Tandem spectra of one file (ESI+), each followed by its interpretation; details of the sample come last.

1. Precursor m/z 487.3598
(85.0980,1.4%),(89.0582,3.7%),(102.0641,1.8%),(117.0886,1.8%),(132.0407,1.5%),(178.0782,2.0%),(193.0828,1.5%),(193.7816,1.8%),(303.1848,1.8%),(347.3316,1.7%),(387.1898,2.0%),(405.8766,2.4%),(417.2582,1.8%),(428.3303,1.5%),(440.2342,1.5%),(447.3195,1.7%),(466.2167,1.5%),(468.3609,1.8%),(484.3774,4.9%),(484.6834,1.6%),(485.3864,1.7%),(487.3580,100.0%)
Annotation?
Best ion formula, uncertain: C25H52NaO7+. This ion alone may not settle the call. It comes off at 548 s.

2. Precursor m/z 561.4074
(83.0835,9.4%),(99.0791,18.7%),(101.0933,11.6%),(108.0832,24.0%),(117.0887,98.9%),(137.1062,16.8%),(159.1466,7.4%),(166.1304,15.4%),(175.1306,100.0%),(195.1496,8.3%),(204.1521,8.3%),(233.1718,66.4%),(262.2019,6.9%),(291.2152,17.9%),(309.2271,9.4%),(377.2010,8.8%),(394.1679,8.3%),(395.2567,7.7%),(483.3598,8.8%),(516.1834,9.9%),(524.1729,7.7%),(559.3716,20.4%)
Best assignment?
Fragments with one fitting formula: 137.1062 C8H13N2+. It comes off at 593 s.

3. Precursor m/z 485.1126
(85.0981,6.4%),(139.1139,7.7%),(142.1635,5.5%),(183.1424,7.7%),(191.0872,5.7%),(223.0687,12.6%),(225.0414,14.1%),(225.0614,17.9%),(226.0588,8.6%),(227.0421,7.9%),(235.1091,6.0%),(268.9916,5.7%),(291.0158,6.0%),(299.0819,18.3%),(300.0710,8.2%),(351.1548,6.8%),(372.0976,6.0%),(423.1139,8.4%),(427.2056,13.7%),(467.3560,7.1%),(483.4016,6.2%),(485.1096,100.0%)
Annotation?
Best ion formula, uncertain: C23H21F3N2NaO3S+. This ion alone may not settle the call. It comes off at 572 s.

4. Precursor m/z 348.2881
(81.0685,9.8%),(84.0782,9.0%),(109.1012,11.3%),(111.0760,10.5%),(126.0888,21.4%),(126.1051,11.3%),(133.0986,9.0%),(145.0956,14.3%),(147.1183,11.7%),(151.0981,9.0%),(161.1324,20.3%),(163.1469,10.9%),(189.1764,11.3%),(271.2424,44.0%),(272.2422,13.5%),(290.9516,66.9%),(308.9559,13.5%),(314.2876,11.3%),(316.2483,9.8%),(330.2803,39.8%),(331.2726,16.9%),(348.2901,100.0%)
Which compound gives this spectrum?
Fragments with one fitting formula: 163.1469 C12H19+, 145.0956 C6H13N2O2+. It comes off at 552 s.

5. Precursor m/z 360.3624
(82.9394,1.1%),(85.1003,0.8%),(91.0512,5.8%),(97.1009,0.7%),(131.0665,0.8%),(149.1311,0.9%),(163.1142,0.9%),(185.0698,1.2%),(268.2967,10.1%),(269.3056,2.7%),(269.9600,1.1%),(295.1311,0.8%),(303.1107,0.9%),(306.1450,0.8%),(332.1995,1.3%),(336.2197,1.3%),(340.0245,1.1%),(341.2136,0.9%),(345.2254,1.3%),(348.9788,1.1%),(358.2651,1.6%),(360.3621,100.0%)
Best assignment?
Composition C25H46N+; not identified further. It comes off at 547 s.

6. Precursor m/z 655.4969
(89.0570,29.6%),(133.0848,20.8%) [C6H13O3+],(150.0934,6.5%),(155.0934,6.0%),(158.0905,6.9%),(175.1319,8.1%) [C9H19O3+],(177.1146,29.6%),(205.0015,8.1%),(205.1898,7.6%),(221.1345,9.5%),(235.0332,6.7%),(248.1112,6.0%),(271.1455,5.8%),(272.1330,5.5%),(304.1123,5.3%),(316.1929,5.8%),(415.2498,7.6%) [C18H39O10+],(459.2759,100.0%) [C20H43O11+ (loss of C14H28)],(460.2753,25.9%),(548.8572,6.9%),(590.3828,13.4%),(591.3790,15.0%)
Annotation?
Best ion formula, uncertain: C34H71O11+. This ion alone may not settle the call. It comes off at 590 s.

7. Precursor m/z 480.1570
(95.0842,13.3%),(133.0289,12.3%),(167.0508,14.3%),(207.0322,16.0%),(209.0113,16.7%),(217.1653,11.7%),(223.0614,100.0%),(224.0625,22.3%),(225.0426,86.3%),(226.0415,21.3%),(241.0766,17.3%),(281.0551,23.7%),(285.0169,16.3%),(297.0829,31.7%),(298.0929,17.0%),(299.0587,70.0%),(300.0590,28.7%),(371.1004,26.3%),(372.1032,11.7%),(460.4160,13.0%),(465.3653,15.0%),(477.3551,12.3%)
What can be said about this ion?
Fragments with one fitting formula: 95.0842 C7H11+. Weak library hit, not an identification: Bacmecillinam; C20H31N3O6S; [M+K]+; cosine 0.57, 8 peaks. It comes off at 572 s.

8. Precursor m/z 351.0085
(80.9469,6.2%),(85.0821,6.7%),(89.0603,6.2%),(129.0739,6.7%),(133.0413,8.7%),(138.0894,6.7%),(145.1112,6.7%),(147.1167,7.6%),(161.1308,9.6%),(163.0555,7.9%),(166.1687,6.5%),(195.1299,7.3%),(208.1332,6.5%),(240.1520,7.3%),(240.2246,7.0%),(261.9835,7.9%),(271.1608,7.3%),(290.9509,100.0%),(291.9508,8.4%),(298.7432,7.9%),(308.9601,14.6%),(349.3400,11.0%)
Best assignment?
Losses from the precursor: C3H6 to 308.9601. It comes off at 555 s.

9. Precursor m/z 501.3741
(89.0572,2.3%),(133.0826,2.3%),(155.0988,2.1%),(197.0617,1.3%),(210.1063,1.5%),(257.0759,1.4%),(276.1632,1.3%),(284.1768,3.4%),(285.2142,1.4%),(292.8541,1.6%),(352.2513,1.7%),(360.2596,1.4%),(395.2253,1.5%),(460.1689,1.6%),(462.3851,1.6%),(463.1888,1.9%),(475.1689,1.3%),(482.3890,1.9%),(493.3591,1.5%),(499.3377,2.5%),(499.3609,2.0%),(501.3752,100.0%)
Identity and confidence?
Best ion formula, uncertain: C26H54NaO7+. This ion alone may not settle the call. It comes off at 592 s.

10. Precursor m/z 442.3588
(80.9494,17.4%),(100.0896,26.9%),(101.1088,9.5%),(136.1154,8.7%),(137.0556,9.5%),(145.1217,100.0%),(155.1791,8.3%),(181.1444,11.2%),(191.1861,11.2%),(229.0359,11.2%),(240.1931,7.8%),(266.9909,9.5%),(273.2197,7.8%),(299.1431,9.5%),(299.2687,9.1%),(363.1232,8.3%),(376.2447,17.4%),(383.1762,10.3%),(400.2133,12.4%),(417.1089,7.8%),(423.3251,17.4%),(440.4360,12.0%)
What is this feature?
Fragments with one fitting formula: 145.1217 C8H17O2+. It comes off at 570 s.

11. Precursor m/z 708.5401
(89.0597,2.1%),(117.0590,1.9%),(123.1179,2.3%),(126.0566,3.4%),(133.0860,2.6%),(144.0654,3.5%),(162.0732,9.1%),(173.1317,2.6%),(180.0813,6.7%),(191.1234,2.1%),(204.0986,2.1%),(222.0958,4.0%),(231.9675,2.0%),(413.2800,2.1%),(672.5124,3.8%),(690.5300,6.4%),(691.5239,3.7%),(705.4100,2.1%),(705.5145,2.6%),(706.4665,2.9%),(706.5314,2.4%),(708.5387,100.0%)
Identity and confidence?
Best ion formula, uncertain: C41H74NO8+. It comes off at 560 s.

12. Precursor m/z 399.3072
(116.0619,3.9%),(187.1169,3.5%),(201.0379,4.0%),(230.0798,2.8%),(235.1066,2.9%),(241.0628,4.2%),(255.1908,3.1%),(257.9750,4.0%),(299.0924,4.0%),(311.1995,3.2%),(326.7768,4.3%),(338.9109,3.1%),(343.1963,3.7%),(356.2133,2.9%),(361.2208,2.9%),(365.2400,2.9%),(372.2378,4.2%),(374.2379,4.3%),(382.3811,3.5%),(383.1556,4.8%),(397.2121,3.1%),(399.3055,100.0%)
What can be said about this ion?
Composition C21H44NaO5+; not identified further. This ion alone may not settle the call. It comes off at 549 s.

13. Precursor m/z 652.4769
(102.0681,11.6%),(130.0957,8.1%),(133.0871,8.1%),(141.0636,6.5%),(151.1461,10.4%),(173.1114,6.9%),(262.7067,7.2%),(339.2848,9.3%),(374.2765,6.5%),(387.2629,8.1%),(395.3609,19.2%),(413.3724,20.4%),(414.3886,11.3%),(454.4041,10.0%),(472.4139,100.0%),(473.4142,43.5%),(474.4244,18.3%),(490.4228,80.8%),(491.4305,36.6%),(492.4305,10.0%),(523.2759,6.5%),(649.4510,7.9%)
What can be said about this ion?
Best ion formula, uncertain: C37H66NO8+. It comes off at 562 s.

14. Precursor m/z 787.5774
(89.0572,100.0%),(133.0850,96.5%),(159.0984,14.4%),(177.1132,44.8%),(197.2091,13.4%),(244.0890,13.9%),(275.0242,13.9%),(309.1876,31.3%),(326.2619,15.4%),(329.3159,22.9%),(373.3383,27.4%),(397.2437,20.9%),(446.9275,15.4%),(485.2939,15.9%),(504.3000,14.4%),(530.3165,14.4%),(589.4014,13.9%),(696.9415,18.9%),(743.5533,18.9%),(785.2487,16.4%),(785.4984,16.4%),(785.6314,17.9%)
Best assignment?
Fragments with one fitting formula: 133.0850 C6H13O3+. Commonly read as 133.0850 (polyethylene glycol unit), though other structures fit. It comes off at 596 s.

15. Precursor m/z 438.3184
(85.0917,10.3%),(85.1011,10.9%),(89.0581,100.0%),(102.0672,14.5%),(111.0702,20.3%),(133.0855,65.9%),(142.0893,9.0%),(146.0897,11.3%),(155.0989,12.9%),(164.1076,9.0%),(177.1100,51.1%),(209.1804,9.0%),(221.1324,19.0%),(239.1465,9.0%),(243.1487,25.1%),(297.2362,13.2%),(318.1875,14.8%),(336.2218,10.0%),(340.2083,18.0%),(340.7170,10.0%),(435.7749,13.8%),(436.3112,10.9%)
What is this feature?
Fragments with one fitting formula: 133.0855 C6H13O3+, 85.1011 C6H13+. Commonly read as 133.0855 (polyethylene glycol unit), though other structures fit. It comes off at 593 s.

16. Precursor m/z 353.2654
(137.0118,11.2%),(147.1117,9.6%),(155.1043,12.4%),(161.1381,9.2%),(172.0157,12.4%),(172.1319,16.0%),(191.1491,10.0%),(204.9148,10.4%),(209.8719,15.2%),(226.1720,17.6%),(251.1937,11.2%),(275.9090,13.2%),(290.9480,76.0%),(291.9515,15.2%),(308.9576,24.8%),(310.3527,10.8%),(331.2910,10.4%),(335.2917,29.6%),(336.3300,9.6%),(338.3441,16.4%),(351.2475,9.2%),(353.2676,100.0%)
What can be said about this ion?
Fragments with one fitting formula: 161.1381 C6H17N4O+, 147.1117 C6H15N2O2+. It comes off at 584 s.

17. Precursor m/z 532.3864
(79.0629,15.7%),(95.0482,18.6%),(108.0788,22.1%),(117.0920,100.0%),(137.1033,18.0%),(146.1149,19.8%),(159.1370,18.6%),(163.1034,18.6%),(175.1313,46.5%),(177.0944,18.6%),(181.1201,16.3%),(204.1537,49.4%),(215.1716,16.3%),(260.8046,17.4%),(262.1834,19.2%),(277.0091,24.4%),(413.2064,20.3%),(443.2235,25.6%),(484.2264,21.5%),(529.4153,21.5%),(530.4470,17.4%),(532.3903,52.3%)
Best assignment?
Fragments with one fitting formula: 159.1370 C9H19O2+. It comes off at 574 s.

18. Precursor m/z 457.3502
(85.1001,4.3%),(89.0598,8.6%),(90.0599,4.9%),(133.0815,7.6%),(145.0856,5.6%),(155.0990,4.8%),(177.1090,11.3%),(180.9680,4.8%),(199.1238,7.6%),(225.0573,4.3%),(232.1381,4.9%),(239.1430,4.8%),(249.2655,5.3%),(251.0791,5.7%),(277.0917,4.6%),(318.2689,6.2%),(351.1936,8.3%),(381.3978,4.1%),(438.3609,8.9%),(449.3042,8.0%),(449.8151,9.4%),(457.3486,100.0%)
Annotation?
Best ion formula, uncertain: C24H50NaO6+. This ion alone may not settle the call. It comes off at 593 s.

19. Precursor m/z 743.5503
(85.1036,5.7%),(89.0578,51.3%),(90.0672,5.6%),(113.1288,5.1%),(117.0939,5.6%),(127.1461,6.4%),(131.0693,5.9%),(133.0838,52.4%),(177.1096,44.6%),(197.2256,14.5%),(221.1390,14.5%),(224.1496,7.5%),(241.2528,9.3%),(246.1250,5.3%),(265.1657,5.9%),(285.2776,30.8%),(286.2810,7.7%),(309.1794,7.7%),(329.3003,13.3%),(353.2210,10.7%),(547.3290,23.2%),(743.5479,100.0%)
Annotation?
Best ion formula, uncertain: C38H79O13+. This ion alone may not settle the call. It comes off at 596 s.

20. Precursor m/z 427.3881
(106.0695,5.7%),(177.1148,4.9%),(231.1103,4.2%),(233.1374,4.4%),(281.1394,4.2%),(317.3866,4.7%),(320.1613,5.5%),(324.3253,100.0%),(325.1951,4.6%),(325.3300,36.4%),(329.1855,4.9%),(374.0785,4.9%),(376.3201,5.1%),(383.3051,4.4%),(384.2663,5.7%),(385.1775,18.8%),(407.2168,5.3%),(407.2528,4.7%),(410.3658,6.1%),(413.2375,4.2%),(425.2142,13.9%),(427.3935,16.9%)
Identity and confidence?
Best ion formula, uncertain: C25H51N2O3+. It comes off at 551 s.

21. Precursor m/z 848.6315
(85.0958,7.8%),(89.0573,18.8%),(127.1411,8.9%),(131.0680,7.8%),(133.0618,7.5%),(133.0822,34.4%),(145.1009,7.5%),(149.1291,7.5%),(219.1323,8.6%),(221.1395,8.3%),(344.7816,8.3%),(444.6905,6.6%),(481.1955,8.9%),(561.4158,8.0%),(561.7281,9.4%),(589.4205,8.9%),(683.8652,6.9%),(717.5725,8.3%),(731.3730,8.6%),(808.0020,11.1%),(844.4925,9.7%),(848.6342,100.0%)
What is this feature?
Fragments with one fitting formula: 145.1009 C11H13+. It comes off at 595 s.

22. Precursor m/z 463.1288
(167.0541,9.7%),(207.0309,26.0%),(209.0046,9.1%),(223.0650,100.0%) [C14H8FN2+],(225.0412,74.4%),(226.0441,13.0%),(227.0363,11.4%),(267.0007,10.9%),(281.0478,9.5%),(283.0298,13.6%),(297.0828,66.7%),(299.0609,65.7%),(300.0619,28.5%),(301.0655,11.4%),(355.0706,14.1%) [C16H14F3N2O2S+ (loss of C7H8O)],(359.0235,10.3%),(371.0973,35.7%),(372.0996,14.1%),(373.1014,24.4%) [C21H16F3O3+ (loss of C2H6N2S)],(445.1148,14.1%) [C23H20F3N2O2S+ (loss of H2O)],(461.2710,10.1%),(461.3675,8.9%)
Identity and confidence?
Composition C23H22F3N2O3S+; not identified further. A better scan would help confirm this. It comes off at 571 s.

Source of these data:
Study organism: Sediment community
Mass spectrometer: maXis
This injection: method: maXis; material: sediment extract
Title: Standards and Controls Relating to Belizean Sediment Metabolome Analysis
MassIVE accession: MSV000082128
